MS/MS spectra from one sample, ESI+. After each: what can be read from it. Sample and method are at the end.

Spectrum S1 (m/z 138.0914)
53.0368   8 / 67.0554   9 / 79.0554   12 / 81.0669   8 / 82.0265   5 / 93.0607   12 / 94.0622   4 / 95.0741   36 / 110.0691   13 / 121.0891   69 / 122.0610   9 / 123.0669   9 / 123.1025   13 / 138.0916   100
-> Ion formula C8H12NO+; adduct and structure open. A better scan would help confirm this. RT 543 s.

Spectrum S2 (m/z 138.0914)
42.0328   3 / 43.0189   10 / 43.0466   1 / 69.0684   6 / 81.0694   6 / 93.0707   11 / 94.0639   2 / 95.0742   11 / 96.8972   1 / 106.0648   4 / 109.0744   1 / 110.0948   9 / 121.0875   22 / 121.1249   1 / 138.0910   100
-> Ion formula C8H12NO+; adduct and structure open. A better scan would help confirm this. RT 502 s.

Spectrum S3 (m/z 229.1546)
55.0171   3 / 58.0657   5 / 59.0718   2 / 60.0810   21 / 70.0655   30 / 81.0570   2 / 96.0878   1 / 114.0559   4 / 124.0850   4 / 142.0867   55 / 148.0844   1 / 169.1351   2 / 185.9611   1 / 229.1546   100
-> [M]+ of C11H21N2O3; best candidate, uncertain: Tmap, CC(C(=O)N1CCCC1C(=O)[O-])[N+](C)(C)C. Likely class: Carboxylic acids and derivatives. Estimated probability 0.69. RT 513 s.
Possible structures for C11H20N2O3 [M]+ (probability): Tmap, CC(C(=O)N1CCCC1C(=O)[O-])[N+](C)(C)C (0.69) | none of these (0.31)
Peak assignments: 55.0171: C3H3O+ | 58.0657: C3H8N+ | 60.0810: C3H10N+ | 70.0655: C4H8N+ | 114.0559: C5H8NO2+ | 142.0867: C7H12NO2+ | 229.1546: precursor

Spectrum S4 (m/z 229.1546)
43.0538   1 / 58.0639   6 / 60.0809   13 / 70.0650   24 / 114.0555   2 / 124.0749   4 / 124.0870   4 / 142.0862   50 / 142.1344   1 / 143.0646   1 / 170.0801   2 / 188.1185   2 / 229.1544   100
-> Likely Tmap, CC(C(=O)N1CCCC1C(=O)[O-])[N+](C)(C)C (C11H21N2O3, [M]+). Likely class: Carboxylic acids and derivatives. Estimated probability 0.70. RT 544 s.
Possible structures for C11H20N2O3 [M]+ (probability): Tmap, CC(C(=O)N1CCCC1C(=O)[O-])[N+](C)(C)C (0.70) | none of these (0.30)
Peak assignments: 60.0809: C3H10N+ protonated trimethylamine | 70.0650: C4H8N+ pyrrolinium (proline/pyrrolidine immonium) | 124.0749: C7H10NO+ | 142.0862: C7H12NO2+ | 229.1544: precursor

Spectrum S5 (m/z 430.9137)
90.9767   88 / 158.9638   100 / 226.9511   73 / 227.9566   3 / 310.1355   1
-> Probably not a sample metabolite as such: salt cluster ion, C6H6O12Na7+. Estimated probability 0.84. RT 526 s.

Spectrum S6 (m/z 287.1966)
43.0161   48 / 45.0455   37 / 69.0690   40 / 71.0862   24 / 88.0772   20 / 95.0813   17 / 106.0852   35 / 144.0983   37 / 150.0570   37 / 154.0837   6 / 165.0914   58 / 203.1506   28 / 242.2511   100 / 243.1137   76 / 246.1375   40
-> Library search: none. No formula scored well. Small ions: 71.0862 C5H11+, 69.0690 C5H9+. RT 471 s.

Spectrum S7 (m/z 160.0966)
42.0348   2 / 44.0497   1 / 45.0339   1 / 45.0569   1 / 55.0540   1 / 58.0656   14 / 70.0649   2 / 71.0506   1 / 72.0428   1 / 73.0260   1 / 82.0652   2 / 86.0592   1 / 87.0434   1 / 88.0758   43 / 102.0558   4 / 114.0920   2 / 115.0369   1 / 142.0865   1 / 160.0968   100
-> [M+H]+ of C7H13NO3; a weak lead is Betonicine, C[N+]1(C)CC(O)CC1C(=O)[O-] or something close to it. Estimated probability 0.53. RT 534 s.
Possible structures for C7H13NO3 [M+H]+ (probability): Betonicine, C[N+]1(C)CC(O)CC1C(=O)[O-] (0.45) | none of these (0.55)
Peak assignments: 58.0656: C3H8N+ | 70.0649: C4H8N+ | 82.0652: C5H8N+ | 88.0758: C4H10NO+ | 102.0558: C4H8NO2+ | 114.0920: C6H12NO+ | 160.0968: precursor

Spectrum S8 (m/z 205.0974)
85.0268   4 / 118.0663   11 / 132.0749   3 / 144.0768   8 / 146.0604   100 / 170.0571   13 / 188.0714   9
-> Tentative composition C11H13N2O2+. The call may need more than this one scan. Estimated probability 0.67. RT 498 s.
Possible structures for C11H12N2O2 [M+H]+ (probability): Tryptophan, NC(Cc1c[nH]c2ccccc12)C(=O)O (0.45) | none of these (0.55)
Peak assignments: 146.0604: C9H8NO+ | 188.0714: C11H10NO2+

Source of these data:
Source: Homo sapiens
Mass spectrometer: 6545 Q-TOF LC/MS
Dose: 2 uL injection
Dataset: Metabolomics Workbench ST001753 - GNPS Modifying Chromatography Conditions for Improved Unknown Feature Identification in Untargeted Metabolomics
Keywords: GNPS
MassIVE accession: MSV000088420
